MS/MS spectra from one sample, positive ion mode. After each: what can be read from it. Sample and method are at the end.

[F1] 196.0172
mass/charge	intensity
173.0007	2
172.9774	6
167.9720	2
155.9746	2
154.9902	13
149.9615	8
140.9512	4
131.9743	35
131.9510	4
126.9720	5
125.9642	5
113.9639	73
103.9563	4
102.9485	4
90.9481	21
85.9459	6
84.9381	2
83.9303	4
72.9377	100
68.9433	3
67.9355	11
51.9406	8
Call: Reads as inorganic or metal-containing ion. It comes off at 22.2 min.

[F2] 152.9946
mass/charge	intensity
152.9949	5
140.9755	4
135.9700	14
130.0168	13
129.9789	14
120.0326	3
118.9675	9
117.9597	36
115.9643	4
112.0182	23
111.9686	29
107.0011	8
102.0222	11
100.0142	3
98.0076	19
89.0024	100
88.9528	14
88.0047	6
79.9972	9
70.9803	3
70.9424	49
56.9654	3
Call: Reads as inorganic or metal-containing ion. This scan alone may not settle the call. It comes off at 22.2 min.

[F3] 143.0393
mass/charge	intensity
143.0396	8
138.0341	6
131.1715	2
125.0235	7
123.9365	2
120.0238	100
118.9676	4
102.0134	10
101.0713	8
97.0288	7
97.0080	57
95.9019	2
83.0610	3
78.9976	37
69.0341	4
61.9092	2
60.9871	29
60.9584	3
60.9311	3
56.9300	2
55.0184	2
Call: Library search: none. No confident formula. It comes off at 22.2 min.

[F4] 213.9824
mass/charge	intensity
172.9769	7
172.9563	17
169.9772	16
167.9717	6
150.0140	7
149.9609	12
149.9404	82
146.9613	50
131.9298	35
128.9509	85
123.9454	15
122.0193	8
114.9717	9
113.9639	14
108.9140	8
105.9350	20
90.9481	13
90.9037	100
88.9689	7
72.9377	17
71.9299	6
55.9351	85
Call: Reads as inorganic or metal-containing ion. It comes off at 22.2 min.

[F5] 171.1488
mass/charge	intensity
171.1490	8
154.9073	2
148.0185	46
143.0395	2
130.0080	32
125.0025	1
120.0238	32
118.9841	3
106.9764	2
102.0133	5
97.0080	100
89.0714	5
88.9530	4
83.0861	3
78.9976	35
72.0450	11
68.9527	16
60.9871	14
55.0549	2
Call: Ion formula C9H19N2O+; adduct and structure open. This scan alone may not settle the call. Much of the strong signal is not assigned to this ion. It comes off at 22.2 min.

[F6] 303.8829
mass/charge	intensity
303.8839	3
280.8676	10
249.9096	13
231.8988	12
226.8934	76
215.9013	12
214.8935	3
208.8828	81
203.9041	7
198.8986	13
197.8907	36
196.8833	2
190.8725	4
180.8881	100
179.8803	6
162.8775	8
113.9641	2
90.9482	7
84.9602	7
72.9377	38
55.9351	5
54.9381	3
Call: Reads as inorganic or metal-containing ion. It comes off at 22.2 min.

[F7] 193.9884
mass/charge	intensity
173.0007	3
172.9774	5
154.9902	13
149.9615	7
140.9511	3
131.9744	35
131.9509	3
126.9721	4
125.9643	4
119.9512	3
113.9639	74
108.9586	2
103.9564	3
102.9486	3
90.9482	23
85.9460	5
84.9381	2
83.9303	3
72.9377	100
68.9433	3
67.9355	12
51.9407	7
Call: Reads as inorganic or metal-containing ion. It comes off at 22.2 min.

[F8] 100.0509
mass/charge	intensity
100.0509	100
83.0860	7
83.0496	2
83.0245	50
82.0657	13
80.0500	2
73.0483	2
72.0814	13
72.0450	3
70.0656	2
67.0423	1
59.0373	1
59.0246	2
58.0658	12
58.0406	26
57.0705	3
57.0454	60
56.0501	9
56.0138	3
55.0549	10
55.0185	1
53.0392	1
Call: Ion formula probably C3H6N3O+. It comes off at 22.3 min.
Peak assignments: 100.0509 C3H6N3O+ precursor | 83.0245 C3H3N2O+ (NH3 lost) | 57.0454 C2H5N2+ (HNCO lost) | 56.0138 C2H2NO+ (CH4N2 lost)

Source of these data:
Species: Arabidopsis thaliana
Instrument: Q Exactive
Study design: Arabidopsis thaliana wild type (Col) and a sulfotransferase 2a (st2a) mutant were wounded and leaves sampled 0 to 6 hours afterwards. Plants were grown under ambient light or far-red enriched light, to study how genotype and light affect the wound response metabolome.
Material: leaves
Time: 3 h after wounding
Treatment: wounding
Setting: far-red enriched light
Method: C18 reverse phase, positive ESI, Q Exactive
Extract: methanol-water (1:1)
Genotype: sulfotransferase 2a mutant
Project: Athaliana WT mutant 0-6h positive mode
MassIVE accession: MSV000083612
